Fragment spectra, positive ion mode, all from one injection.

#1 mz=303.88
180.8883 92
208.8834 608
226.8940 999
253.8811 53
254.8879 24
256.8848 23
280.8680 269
Reads as inorganic or metal-containing ion. It comes off at 12.0 min.

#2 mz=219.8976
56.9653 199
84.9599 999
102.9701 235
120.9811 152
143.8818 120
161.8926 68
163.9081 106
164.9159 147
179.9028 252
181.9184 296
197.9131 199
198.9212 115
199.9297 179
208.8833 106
Reads as inorganic or metal-containing ion. It comes off at 12.0 min.

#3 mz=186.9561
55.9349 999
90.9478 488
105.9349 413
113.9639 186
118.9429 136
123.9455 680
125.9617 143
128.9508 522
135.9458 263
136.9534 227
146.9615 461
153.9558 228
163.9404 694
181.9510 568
Reads as inorganic or metal-containing ion. It comes off at 12.0 min.

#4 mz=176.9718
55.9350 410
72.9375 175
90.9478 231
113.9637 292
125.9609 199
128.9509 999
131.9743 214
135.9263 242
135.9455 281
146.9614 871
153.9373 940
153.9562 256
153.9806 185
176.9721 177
Reads as inorganic or metal-containing ion. It comes off at 12.0 min.

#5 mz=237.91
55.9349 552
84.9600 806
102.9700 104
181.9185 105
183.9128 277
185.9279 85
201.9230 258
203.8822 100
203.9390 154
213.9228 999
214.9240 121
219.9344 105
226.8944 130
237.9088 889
Reads as inorganic or metal-containing ion. It comes off at 12.1 min.

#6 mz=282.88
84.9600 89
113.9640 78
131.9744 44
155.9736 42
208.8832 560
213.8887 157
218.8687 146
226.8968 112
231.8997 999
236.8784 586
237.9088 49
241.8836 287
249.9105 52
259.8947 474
Reads as inorganic or metal-containing ion. It comes off at 12.1 min.

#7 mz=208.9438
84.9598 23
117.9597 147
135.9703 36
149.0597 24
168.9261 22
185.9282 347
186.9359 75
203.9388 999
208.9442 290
Reads as inorganic or metal-containing ion. It comes off at 12.1 min.

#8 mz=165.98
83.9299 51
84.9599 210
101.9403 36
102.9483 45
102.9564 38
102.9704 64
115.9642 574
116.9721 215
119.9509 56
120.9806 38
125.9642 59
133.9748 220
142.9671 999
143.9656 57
Reads as inorganic or metal-containing ion. It comes off at 12.1 min.

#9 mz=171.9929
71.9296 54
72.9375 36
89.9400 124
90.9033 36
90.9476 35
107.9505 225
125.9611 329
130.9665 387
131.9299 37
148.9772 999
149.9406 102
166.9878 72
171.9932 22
Reads as inorganic or metal-containing ion. It comes off at 12.2 min.

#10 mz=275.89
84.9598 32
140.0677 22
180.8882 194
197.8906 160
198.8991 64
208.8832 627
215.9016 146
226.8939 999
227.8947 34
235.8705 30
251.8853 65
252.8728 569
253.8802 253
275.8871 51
Reads as inorganic or metal-containing ion. It comes off at 12.2 min.

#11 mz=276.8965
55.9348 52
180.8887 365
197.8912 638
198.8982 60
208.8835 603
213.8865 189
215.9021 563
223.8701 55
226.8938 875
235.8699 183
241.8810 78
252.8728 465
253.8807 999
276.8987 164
Reads as inorganic or metal-containing ion. It comes off at 12.4 min.

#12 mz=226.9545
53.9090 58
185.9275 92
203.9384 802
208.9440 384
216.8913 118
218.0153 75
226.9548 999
Reads as inorganic or metal-containing ion. A better scan would help confirm this. It comes off at 12.4 min.

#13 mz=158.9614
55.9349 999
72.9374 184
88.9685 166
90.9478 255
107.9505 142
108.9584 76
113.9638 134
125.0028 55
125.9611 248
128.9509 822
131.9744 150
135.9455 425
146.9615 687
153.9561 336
Reads as inorganic or metal-containing ion. It comes off at 12.4 min.

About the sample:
Acquired on: Q Exactive
This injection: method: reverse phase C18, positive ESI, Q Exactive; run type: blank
Data set: ABX 3D Mouse Plates 1-16
Keywords: 3DMouse
